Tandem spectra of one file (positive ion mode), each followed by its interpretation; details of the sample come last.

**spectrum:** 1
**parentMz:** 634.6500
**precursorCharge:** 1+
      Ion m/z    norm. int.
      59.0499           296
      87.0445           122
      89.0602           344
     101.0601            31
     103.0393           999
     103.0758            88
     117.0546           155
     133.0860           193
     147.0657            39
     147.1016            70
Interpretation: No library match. No formula scored well. Small ions: 117.0546 C5H9O3+, 103.0393 C4H7O3+, 89.0602 C4H9O2+, 87.0445 C4H7O2+, 59.0499 C3H7O+. Possible markers: 89.0602 (polyethylene glycol unit). Retention time: 261 s.

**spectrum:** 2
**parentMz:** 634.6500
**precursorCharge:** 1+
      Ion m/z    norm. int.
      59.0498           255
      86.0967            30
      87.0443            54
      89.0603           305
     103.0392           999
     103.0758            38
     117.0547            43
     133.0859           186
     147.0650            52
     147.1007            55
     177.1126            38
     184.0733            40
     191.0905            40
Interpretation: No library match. No formula scored well. Small ions: 103.0392 C4H7O3+, 89.0603 C4H9O2+, 87.0443 C4H7O2+, 59.0498 C3H7O+. Possible markers: 89.0603 (polyethylene glycol unit). Retention time: 263 s.

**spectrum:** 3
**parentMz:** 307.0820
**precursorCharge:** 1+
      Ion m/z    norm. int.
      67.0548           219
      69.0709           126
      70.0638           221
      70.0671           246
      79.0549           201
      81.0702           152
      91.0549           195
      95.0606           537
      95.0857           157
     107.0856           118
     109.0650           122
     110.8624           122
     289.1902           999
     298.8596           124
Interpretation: Best ion formula, uncertain: C16H11N4O3+. A better scan would help confirm this. Retention time: 263 s.

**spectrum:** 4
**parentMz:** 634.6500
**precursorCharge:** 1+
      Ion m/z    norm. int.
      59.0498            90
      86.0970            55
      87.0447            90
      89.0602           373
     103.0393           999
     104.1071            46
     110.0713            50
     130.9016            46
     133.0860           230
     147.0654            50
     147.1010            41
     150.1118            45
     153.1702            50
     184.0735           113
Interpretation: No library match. No formula scored well. Small ions: 103.0393 C4H7O3+, 89.0602 C4H9O2+, 87.0447 C4H7O2+, 86.0970 C5H12N+, 59.0498 C3H7O+. Possible markers: 89.0602 (polyethylene glycol unit). Retention time: 264 s.

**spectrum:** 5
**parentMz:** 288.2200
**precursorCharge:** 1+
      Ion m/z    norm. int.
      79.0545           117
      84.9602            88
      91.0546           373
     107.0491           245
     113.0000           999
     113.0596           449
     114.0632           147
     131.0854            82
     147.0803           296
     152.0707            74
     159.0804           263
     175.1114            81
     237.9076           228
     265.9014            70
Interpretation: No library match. No formula scored well. Small ions: 79.0545 C6H7+. Retention time: 266 s.

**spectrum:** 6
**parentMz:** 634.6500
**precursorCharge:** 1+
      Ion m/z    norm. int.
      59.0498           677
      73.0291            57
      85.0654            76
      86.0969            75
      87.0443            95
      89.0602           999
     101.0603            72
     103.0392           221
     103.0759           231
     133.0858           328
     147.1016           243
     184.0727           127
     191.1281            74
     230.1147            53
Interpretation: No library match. No formula scored well. Small ions: 103.0392 C4H7O3+, 89.0602 C4H9O2+, 87.0443 C4H7O2+, 86.0969 C5H12N+, 59.0498 C3H7O+. Possible markers: 89.0602 (polyethylene glycol unit). Retention time: 267 s.

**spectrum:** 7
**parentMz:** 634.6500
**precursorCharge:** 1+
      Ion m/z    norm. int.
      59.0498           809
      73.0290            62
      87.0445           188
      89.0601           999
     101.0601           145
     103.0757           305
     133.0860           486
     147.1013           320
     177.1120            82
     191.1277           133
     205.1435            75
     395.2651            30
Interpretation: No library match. No formula scored well. Small ions: 89.0601 C4H9O2+, 87.0445 C4H7O2+, 73.0290 C3H5O2+, 59.0498 C3H7O+. Possible markers: 89.0601 (polyethylene glycol unit). Retention time: 268 s.

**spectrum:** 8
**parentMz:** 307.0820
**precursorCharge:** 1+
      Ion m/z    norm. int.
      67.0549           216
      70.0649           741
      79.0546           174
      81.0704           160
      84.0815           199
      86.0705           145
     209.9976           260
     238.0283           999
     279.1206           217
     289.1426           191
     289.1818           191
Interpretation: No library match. No formula scored well. Small ions: 84.0815 C5H10N+, 81.0704 C6H9+, 79.0546 C6H7+, 70.0649 C4H8N+, 67.0549 C5H7+. Possible markers: 84.0815 (lysine or pipecolate immonium), 70.0649 (proline immonium). Retention time: 268 s.

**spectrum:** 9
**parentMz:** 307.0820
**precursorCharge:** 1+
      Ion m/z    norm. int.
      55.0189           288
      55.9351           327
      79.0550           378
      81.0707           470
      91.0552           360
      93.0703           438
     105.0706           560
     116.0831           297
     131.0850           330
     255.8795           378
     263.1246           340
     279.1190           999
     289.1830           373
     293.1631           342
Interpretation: Best ion formula, uncertain: C16H11N4O3+. The call may need more than this one scan. Retention time: 270 s.

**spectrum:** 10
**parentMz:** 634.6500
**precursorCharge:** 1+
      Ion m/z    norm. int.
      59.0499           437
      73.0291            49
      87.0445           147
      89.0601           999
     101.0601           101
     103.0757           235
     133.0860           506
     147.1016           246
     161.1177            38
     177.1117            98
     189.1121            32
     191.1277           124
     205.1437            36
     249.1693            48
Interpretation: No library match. No formula scored well. Small ions: 89.0601 C4H9O2+, 87.0445 C4H7O2+, 59.0499 C3H7O+. Possible markers: 89.0601 (polyethylene glycol unit). Retention time: 271 s.

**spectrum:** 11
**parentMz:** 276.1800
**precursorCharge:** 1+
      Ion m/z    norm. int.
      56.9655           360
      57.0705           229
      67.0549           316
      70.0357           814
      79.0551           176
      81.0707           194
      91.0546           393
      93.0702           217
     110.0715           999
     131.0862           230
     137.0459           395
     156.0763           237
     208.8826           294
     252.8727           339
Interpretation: Best ion formula, uncertain: C13H26NO5+. The call may need more than this one scan. Confidence 0.56. Retention time: 271 s.

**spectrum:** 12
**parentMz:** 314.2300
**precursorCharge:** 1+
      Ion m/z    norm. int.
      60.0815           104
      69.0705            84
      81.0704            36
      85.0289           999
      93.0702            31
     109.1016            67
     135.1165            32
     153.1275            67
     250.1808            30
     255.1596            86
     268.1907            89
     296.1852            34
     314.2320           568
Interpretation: Main product ions: 268.1907 C15H26NO3+, 85.0289 C4H5O2+, 60.0815 C3H10N+. Best ion formula, uncertain: C17H32NO4+. Confidence 0.76. Retention time: 272 s.

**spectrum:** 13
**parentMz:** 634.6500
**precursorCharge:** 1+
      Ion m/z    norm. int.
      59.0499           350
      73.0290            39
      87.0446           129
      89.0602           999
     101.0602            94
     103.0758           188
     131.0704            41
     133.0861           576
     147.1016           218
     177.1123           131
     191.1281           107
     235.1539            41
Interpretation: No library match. No formula scored well. Small ions: 89.0602 C4H9O2+, 87.0446 C4H7O2+, 59.0499 C3H7O+. Possible markers: 89.0602 (polyethylene glycol unit). Retention time: 272 s.

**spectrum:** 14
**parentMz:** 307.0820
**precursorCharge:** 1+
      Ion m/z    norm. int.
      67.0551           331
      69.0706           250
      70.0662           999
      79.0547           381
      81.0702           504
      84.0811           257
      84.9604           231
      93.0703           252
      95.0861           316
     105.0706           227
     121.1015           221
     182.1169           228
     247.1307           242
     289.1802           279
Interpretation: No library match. No formula scored well. Small ions: 95.0861 C7H11+, 81.0702 C6H9+, 79.0547 C6H7+, 70.0662 C4H8N+, 67.0551 C5H7+. Possible markers: 70.0662 (proline immonium). Retention time: 272 s.

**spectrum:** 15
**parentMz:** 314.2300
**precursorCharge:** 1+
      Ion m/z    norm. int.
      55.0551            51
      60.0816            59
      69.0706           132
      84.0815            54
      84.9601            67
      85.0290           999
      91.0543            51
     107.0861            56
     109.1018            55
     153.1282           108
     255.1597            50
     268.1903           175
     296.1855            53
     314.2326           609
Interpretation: Main product ions: 268.1903 C15H26NO3+, 153.1282 C10H17O+, 85.0290 C4H5O2+, 69.0706 C5H9+. Best ion formula, uncertain: C17H32NO4+. Confidence 0.76. Retention time: 273 s.

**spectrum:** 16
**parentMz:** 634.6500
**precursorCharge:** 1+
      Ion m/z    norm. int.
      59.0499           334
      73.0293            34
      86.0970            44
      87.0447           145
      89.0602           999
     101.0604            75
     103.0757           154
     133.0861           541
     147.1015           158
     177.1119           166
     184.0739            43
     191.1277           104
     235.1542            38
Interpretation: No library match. No formula scored well. Small ions: 89.0602 C4H9O2+, 87.0447 C4H7O2+, 59.0499 C3H7O+. Possible markers: 89.0602 (polyethylene glycol unit). Retention time: 273 s.

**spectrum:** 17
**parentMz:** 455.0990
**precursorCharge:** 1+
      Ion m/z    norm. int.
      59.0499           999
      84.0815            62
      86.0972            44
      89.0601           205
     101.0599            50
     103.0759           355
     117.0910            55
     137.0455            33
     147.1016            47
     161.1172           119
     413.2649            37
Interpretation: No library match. No formula scored well. Small ions: 89.0601 C4H9O2+, 84.0815 C5H10N+, 59.0499 C3H7O+. Possible markers: 89.0601 (polyethylene glycol unit). Retention time: 273 s.

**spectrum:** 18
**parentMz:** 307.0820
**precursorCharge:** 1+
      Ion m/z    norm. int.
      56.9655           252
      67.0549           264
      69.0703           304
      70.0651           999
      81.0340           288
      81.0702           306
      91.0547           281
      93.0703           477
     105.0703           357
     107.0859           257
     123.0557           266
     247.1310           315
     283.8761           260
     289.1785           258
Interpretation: Best ion formula, uncertain: C16H11N4O3+. The call may need more than this one scan. Retention time: 273 s.

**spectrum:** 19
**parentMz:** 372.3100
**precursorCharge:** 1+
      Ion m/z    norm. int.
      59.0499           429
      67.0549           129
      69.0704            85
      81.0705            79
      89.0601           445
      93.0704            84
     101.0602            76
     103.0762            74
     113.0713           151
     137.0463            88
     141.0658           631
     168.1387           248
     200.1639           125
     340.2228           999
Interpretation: Best ion formula, uncertain: C21H42NO4+. A better scan would help confirm this. Retention time: 274 s.

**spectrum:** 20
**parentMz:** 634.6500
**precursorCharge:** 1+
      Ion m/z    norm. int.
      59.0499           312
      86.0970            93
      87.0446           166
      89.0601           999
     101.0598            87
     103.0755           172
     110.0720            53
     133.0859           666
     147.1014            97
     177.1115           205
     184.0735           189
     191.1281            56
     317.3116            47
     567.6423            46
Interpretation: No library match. No formula scored well. Small ions: 89.0601 C4H9O2+, 87.0446 C4H7O2+, 86.0970 C5H12N+, 59.0499 C3H7O+. Possible markers: 89.0601 (polyethylene glycol unit). Retention time: 274 s.

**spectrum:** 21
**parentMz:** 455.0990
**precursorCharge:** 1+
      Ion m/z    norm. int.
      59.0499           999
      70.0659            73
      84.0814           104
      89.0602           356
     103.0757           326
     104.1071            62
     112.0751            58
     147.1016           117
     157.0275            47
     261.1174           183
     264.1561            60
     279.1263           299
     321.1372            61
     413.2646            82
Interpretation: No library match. No formula scored well. Small ions: 104.1071 C5H14NO+, 89.0602 C4H9O2+, 84.0814 C5H10N+, 70.0659 C4H8N+, 59.0499 C3H7O+. Possible markers: 89.0602 (polyethylene glycol unit). Retention time: 276 s.

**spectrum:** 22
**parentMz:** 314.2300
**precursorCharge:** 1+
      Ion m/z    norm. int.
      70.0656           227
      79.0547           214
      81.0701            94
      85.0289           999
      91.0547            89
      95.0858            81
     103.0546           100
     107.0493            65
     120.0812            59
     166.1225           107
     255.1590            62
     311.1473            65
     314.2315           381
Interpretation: Fragment formulas: 166.1225 C10H16NO+, 85.0289 C4H5O2+, 79.0547 C6H7+, 70.0656 C4H8N+. Best ion formula, uncertain: C17H32NO4+. Confidence 0.74. Retention time: 278 s.

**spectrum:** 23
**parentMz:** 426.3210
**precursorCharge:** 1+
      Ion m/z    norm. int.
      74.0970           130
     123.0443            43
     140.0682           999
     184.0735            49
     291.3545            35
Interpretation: Best ion formula, uncertain: C24H44NO5+. A better scan would help confirm this. Some main peaks are unassigned, so the spectrum may be mixed. Retention time: 279 s.

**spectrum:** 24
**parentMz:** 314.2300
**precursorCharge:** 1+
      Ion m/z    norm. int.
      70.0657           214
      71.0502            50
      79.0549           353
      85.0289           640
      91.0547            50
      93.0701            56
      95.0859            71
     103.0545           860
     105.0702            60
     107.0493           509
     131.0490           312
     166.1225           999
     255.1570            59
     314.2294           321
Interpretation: Best ion formula, uncertain: C17H32NO4+. A better scan would help confirm this. Confidence 0.69. Retention time: 279 s.

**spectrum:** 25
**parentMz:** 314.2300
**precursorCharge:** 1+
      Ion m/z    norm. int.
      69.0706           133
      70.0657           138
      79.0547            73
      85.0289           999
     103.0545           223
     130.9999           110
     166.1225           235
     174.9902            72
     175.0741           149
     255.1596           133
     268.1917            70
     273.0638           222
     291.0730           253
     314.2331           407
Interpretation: Fragment formulas: 166.1225 C10H16NO+, 85.0289 C4H5O2+. Best ion formula, uncertain: C17H32NO4+. Confidence 0.64. Retention time: 281 s.

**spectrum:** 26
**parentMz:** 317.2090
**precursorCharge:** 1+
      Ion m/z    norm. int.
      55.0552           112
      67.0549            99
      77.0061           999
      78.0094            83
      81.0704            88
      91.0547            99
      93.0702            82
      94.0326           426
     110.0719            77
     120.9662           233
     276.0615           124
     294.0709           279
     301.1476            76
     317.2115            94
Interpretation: Fragments: 91.0547 C7H7+, 81.0704 C6H9+, 67.0549 C5H7+, 55.0552 C4H7+. Best ion formula, uncertain: C20H29O3+. Some main peaks are unassigned, so the spectrum may be mixed. Retention time: 282 s.

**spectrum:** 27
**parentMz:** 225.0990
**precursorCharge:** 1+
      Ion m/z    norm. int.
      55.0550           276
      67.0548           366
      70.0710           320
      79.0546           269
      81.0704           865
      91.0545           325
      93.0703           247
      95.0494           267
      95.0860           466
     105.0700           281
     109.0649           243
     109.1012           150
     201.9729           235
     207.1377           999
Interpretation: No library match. No formula scored well. Small ions: 105.0700 C8H9+, 95.0860 C7H11+, 91.0545 C7H7+, 81.0704 C6H9+, 67.0548 C5H7+. Possible markers: 91.0545 (benzyl or tropylium). Retention time: 283 s.

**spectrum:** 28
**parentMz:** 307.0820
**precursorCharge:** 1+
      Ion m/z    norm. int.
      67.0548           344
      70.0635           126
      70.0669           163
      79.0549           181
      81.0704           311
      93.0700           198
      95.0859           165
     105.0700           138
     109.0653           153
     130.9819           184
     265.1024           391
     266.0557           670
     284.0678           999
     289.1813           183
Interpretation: Best ion formula, uncertain: C16H11N4O3+. The call may need more than this one scan. Retention time: 283 s.

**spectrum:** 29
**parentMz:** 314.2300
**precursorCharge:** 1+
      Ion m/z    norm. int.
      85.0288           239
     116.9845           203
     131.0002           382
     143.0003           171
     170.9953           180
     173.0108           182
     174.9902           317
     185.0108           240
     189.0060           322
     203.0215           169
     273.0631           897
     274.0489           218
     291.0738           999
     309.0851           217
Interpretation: Best ion formula, uncertain: C17H32NO4+. A better scan would help confirm this. Some main peaks are unassigned, so the spectrum may be mixed. Retention time: 283 s.

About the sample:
Organism: Papio
MS platform: Q Exactive
Preparation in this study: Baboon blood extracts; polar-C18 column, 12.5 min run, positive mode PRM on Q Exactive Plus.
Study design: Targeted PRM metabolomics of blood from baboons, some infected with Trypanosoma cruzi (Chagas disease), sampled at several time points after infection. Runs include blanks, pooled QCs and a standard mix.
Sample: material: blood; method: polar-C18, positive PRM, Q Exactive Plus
Dataset: Massive UTEP BB Pos PRM 04192019
